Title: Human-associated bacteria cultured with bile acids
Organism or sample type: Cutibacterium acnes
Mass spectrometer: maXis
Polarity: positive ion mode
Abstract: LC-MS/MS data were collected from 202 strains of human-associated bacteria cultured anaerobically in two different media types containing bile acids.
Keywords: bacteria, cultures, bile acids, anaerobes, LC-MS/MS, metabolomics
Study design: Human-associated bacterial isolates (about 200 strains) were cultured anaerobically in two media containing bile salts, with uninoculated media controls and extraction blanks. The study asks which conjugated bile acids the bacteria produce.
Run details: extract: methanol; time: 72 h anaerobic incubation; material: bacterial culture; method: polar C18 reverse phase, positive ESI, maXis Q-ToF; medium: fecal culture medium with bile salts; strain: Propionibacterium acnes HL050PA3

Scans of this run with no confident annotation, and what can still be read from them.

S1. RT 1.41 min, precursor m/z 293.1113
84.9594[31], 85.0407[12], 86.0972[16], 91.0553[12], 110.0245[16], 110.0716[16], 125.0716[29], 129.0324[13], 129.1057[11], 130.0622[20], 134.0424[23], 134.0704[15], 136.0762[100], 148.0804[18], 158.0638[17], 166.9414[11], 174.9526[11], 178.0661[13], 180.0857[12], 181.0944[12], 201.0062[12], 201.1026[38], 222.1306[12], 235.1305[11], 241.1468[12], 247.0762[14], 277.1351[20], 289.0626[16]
Tentative composition C14H17N2O5+. This scan alone may not settle the call.

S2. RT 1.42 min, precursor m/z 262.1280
84.0412[9], 86.0993[8], 93.0313[8], 94.9672[8], 98.0962[18] "C6H12N+ loss of C5H8O6", 102.0147[9], 120.0786[8], 121.9916[9], 123.0433[6] "C7H7O2+ loss of C4H13NO4", 124.0011[8], 130.0878[13], 135.0866[7], 136.0821[6], 144.1012[24] "C7H14NO2+ loss of C4H6O4", 147.0514[8], 160.0926[7], 170.0268[7], 174.0795[8], 175.0697[7], 185.0996[8], 188.1419[6], 196.1097[7], 205.0709[7], 208.1108[8], 216.1219[100] "C10H18NO4+ loss of CH2O2", 217.1230[16], 220.8780[10], 247.0886[8]
C11H20NO6+; most likely C11H19NO6 as [M+H]+. No structure assigned. Estimated probability 0.78.

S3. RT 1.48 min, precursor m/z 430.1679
86.0595[25] "C4H8NO+", 86.0955[9] "C5H12N+", 97.0259[8], 115.0371[7], 120.0797[37] "C8H10N+", 130.0639[6] "C9H8N+", 131.0549[20], 132.0787[15], 143.0828[10], 143.1175[8], 144.0804[8] "C10H10N+", 166.0835[9], 171.0758[11], 178.0869[10], 198.0906[13] "C13H12NO+", 205.0824[9], 216.1043[15], 217.1035[6], 234.1118[83] "C13H16NO3+ loss of C6H12O7", 235.1159[16], 244.0932[10], 252.1215[9] "C13H18NO4+ loss of C6H10O6", 262.1071[38] "C14H16NO4+ loss of C5H12O6", 263.1088[7], 280.1187[100], 281.1210[20], 318.1275[23] "C14H22O8+•", 366.1558[15]
C19H28NO10+; most likely C19H27NO10 as [M+H]+. No structure assigned. Estimated probability 0.91.

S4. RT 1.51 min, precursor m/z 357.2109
84.0444[8] "C4H6NO+", 86.0591[51] "C4H8NO+", 86.0951[14] "C5H12N+", 110.0713[4], 129.1030[8], 130.0551[4], 130.0832[3], 143.1185[26], 144.1185[5], 152.0565[3], 153.0550[3], 185.1657[3], 189.0856[100] "C7H13N2O4+ loss of C9H16N2O", 194.9985[3], 199.1860[3], 211.1073[4], 214.0821[3], 226.1156[3], 227.1039[3], 230.1228[3], 240.1313[3], 242.1149[3], 244.1283[9] "C10H18N3O4+ loss of C6H11NO", 263.1395[3], 309.1601[3], 350.1231[3], 355.2009[3], 357.2081[3]
Tentative composition C16H29N4O5+. This scan alone may not settle the call. Estimated probability 0.65.
Possible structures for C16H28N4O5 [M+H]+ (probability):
Ile-Pro-Gln, CCC(C)C(N)C(=O)N1CCCC1C(=O)NC(CCC(N)=O)C(=O)O: 24%
Leu-Pro-Gln, CC(C)CC(N)C(=O)N1CCCC1C(=O)NC(CCC(N)=O)C(=O)O: 13%
something else: 63%

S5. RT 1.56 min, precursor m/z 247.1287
82.0669[6], 84.0819[16], 84.9592[9], 86.0955[100] "C5H12N+ loss of C5H7NO5", 86.9770[7], 87.0991[10], 88.9924[6], 100.0481[6], 100.9913[9], 116.0683[6], 130.0883[12], 132.1013[33] "C6H14NO2+ loss of C4H5NO3", 141.0635[7], 143.0024[17], 145.0233[9] "C4H5N2O4+ loss of C6H14O", 151.0851[6] "C8H11N2O+ loss of C2H8O4", 152.0226[7], 153.0721[7], 154.0573[7], 155.1157[9], 158.9942[7], 161.0143[21], 162.9005[8], 179.0240[24], 183.1070[7], 197.0143[6], 201.1230[14] "C9H17N2O3+ loss of CH2O2", 202.1241[6]
C10H19N2O5+; most likely C10H18N2O5 as [M+H]+. No structure assigned. Estimated probability 0.80.

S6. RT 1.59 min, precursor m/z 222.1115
82.0657[8] "C5H8N+ loss of C7H8O3", 84.0805[20] "C5H10N+ loss of C7H6O3", 84.9575[11], 91.0510[20], 100.8929[8], 103.0537[17] "C8H7+ loss of C4H9NO3", 105.0665[25], 107.0434[9], 110.0700[12], 115.0560[12], 117.0515[14], 117.0713[17], 119.0726[77] "C8H9N+•", 120.0744[23], 130.0718[8], 131.0044[9], 131.0803[8], 132.0845[13], 141.0699[9] "C11H9+ loss of CH7NO3", 143.0722[27] "C10H9N+•", 154.1015[9], 158.0952[88] "C11H12N+ loss of CH2O2 + H2O", 159.9706[9], 165.0218[8], 176.1064[100] "C11H14NO+ loss of CH2O2", 177.1066[18], 188.9794[13], 207.0344[10]
C12H16NO3+; most likely C12H15NO3 as [M+H]+. No structure assigned. Estimated probability 0.82.

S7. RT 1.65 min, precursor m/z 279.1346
84.0448[7] "C4H6NO+ loss of C10H13NO3", 84.0813[27] "C5H10N+ loss of C9H9NO4", 85.0881[7], 86.0595[10] "C4H8NO+ loss of C10H11NO3", 91.0536[11] "C7H7+ loss of C7H12N2O4", 96.0421[6], 98.0612[10], 109.0659[8], 116.0688[38], 118.0652[8] "C8H8N+ loss of C6H11NO4", 119.0472[23], 121.0342[6], 121.0629[8], 121.0843[8], 125.0687[7], 127.0850[6] "C6H11N2O+ loss of C8H8O3", 129.1048[10], 132.0809[18] "C9H10N+ loss of C5H9NO4", 134.0922[8], 136.0759[100] "C8H10NO+ loss of C6H9NO3", 137.0778[20], 140.0711[6], 156.0003[7], 158.0290[7], 195.0954[10], 235.0860[10], 249.1083[7], 277.1307[8]
Tentative composition C14H19N2O4+. Estimated probability 0.53.

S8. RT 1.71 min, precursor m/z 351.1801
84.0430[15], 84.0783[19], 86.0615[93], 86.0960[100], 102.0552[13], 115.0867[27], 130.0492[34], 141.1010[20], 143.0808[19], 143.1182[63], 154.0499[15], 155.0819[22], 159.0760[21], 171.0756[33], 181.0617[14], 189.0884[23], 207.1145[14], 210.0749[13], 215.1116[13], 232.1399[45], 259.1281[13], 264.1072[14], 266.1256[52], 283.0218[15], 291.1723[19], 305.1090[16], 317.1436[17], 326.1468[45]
By mass alone: 171.0756 C7H11N2O3+, 143.0808 C6H11N2O2+, 130.0492 C5H8NO3+, 115.0867 C5H11N2O+, 102.0552 C4H8NO2+, 86.0960 C5H12N+. Commonly read as 86.0960 (leucine or isoleucine immonium), though other structures fit.

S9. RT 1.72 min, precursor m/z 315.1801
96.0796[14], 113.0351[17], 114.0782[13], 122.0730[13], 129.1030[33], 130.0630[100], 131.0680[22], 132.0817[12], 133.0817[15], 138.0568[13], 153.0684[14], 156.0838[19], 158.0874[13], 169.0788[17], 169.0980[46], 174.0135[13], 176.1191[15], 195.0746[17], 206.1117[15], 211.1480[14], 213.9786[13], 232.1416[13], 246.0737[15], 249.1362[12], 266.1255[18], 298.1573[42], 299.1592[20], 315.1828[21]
Tentative composition C17H23N4O2+. This scan alone may not settle the call.

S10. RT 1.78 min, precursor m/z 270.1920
84.0808[2], 85.0380[4], 86.0955[5] "C5H12N+ loss of C7H12N4O2", 96.0787[2], 98.0592[24] "C5H8NO+ loss of C7H16N4O", 98.0998[2], 110.0724[3], 113.1063[6] "C6H13N2+ loss of C6H11N3O2", 115.0846[3], 120.0809[2], 127.0908[2], 138.0949[2], 138.1274[8] "C9H16N+ loss of C3H8N4O2", 141.1007[8] "C7H13N2O+ loss of C5H11N3O", 155.0784[2], 166.1211[18] "C10H16NO+ loss of C2H8N4O", 167.1250[2], 169.0942[2], 182.1662[2], 183.1485[62] "C10H19N2O+ loss of C2H5N3O", 184.1523[9], 208.1448[2], 210.1585[3], 211.1444[100], 212.1474[8], 213.1562[3], 253.1659[5] "C12H21N4O2+ loss of NH3", 270.1905[17] "C12H24N5O2+ precursor"
C12H24N5O2+; most likely C12H23N5O2 as [M+H]+. No structure assigned. Class: Carboxylic acids and derivatives. Estimated probability 0.96.
Possible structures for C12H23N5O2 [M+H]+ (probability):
cyclo(L-Leu-Arg), CC(C)CC1NC(=O)C(CCCNC(=N)N)NC1=O: 44%
CCC(C)C1NC(=O)C(CCCNC(=N)N)NC1=O (in silico): 7%
something else: 49%

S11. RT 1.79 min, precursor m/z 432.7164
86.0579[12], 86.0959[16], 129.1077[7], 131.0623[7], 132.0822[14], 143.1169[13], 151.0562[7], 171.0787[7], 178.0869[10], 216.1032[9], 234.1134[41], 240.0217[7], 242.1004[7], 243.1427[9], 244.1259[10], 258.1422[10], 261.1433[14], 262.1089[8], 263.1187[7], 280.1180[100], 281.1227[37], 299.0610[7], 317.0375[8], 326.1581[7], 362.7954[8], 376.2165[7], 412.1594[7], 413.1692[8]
By mass alone: 86.0959 C5H12N+. Commonly read as 86.0959 (leucine or isoleucine immonium), though other structures fit.

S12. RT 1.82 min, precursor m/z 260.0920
77.0379[8] "C6H5+ loss of C8H9NO4", 86.0949[12], 91.0547[6] "C7H7+ loss of C7H7NO4", 93.0698[12] "C7H9+ loss of C7H5NO4", 95.0442[9], 96.0432[10] "C5H6NO+ loss of C9H8O3", 96.0784[9], 103.0544[26] "C8H7+ loss of C6H7NO4", 121.0647[100] "C8H9O+ loss of C6H5NO3", 122.0020[7], 122.0692[7], 123.0788[9], 137.0182[8], 137.0620[14], 140.0329[24] "C6H6NO3+ loss of C8H8O", 146.0721[13] "C10H10O+•", 154.9314[8], 160.9884[6], 169.0605[7], 170.0255[8], 171.1122[9], 175.1238[15], 189.0657[12], 209.0645[6], 226.8077[8], 228.2747[9], 248.9951[9], 252.1463[12]
C14H14NO4+; most likely C14H13NO4 as [M+H]+. No structure assigned. Estimated probability 0.78.

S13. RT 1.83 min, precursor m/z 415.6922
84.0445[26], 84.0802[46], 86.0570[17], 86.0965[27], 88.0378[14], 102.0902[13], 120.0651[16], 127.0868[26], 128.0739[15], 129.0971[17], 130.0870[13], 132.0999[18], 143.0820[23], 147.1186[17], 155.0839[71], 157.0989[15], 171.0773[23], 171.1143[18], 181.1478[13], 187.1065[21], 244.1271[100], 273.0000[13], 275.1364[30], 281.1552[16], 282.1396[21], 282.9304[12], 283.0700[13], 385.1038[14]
By mass alone: 155.0839 C12H11+, 127.0868 C6H11N2O+, 120.0651 C4H10NO3+, 86.0965 C5H12N+, 84.0802 C5H10N+, 84.0445 C4H6NO+. Commonly read as 86.0965 (leucine or isoleucine immonium), 84.0802 (lysine or pipecolate immonium), 84.0445 (glutamate or glutamine fragment), though other structures fit.

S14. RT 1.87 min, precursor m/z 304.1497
84.0811[30] "C5H10N+", 86.0244[17], 86.0962[100] "C5H12N+", 87.0477[9], 87.1000[15], 88.0505[10], 97.0073[9], 99.0598[13], 110.0703[19] "C5H8N3+ loss of C7H14O6", 116.0332[23] "C4H6NO3+ loss of C8H16N2O3", 117.0642[19], 128.0321[15], 129.0990[20], 132.1029[40], 133.1032[19], 136.0748[9] "C8H10NO+ loss of C4H12N2O5", 143.1151[22], 145.0596[25] "C5H9N2O3+ loss of C7H13NO3", 167.9937[9], 173.0546[21] "C6H9N2O4+ loss of C6H13NO2", 189.0430[9], 239.0901[9], 239.7728[12], 240.1299[16], 251.0009[11], 276.1294[11], 284.9424[9], 302.1955[9]
Tentative composition C12H22N3O6+. Estimated probability 0.55.
Possible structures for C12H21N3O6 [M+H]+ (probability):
Asp-Gly-Ile, CCC(C)C(NC(=O)CNC(=O)C(N)CC(=O)O)C(=O)O: 15%
Gly-Asp-Leu, CC(C)CC(NC(=O)C(CC(=O)O)NC(=O)CN)C(=O)O: 10%
Gly-Asp-Ile, CCC(C)C(NC(=O)C(CC(=O)O)NC(=O)CN)C(=O)O: 7%
Asp-Gly-Leu, CC(C)CC(NC(=O)CNC(=O)C(N)CC(=O)O)C(=O)O: 5%
something else: 63%

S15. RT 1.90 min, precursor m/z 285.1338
82.0538[7], 91.0536[8] "C7H7+ loss of C8H10N4O2", 97.0725[5], 110.0702[100] "C5H8N3+ loss of C10H9NO2", 115.0897[5], 116.0713[4], 120.0802[40] "C8H10N+ loss of C7H7N3O2", 129.0090[6], 155.0843[7] "C12H11+ loss of C3H6N4O2", 159.0068[4], 159.0879[6], 166.0616[6], 166.0954[12], 175.0863[4] "C10H11N2O+ loss of C5H6N2O", 175.9179[5], 177.1066[6], 185.0747[7], 195.8792[4], 196.0599[5], 211.0692[5], 212.1179[36] "C13H14N3+ loss of C2H3NO2", 213.0636[5] "C12H9N2O2+ loss of C3H8N2", 214.1225[7], 225.0436[5], 257.1397[21] "C14H17N4O+ loss of CO", 267.1267[6], 268.1085[11], 285.1350[11] "C15H17N4O2+ precursor"
Tentatively CYCLO(-HIS-PHE), O=C1NC(Cc2cnc[nH]2)C(=O)NC1Cc1ccccc1 or a related isomer (C15H16N4O2, [M+H]+). Estimated probability 0.65.
Possible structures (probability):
CYCLO(-HIS-PHE), O=C1NC(Cc2cnc[nH]2)C(=O)NC1Cc1ccccc1 as [M+H]+: 65%
Phe-his, NC(Cc1ccccc1)C(=O)NC(Cc1cnc[nH]1)C(=O)O as [M+H-H2O]+: 9%
something else: 26%

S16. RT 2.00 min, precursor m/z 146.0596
80.9421[3], 89.0363[4], 90.0440[6], 91.0534[100] "C7H7+ loss of C2HNO", 92.0538[9], 100.0728[3], 103.0540[1], 115.0300[3], 115.0546[20], 116.0522[3], 117.0572[38] "C8H7N+•", 118.0634[40], 118.9715[2], 119.0661[5], 127.0530[5], 128.0502[2], 143.0716[12], 144.0798[14]
Tentative composition C9H8NO+. This scan alone may not settle the call. Estimated probability 0.88.

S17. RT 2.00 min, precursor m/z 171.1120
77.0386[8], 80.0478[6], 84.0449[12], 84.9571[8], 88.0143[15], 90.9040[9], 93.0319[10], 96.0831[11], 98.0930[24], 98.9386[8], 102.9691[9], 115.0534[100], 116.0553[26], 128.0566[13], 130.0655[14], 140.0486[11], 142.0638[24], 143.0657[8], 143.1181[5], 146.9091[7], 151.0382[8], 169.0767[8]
Tentative composition C8H15N2O2+. Much of the strong signal is not assigned to this ion.

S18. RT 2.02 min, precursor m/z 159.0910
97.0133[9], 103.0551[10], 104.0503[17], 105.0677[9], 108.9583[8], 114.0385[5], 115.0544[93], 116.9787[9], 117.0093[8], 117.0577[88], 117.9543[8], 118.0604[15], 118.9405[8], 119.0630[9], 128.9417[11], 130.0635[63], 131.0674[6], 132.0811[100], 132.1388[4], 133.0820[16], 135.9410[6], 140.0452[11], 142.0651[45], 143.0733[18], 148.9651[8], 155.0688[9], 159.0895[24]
The ion is C10H11N2+. This scan alone may not settle the call.

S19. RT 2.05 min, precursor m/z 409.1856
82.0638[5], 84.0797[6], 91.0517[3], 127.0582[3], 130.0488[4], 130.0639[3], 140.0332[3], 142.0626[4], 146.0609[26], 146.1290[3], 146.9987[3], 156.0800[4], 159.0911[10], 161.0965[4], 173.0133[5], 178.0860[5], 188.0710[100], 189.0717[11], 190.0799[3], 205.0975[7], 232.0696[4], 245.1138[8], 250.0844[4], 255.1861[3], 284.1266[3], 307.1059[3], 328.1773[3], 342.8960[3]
C22H25N4O4+; most likely C22H24N4O4 as [M+H]+. No structure assigned.
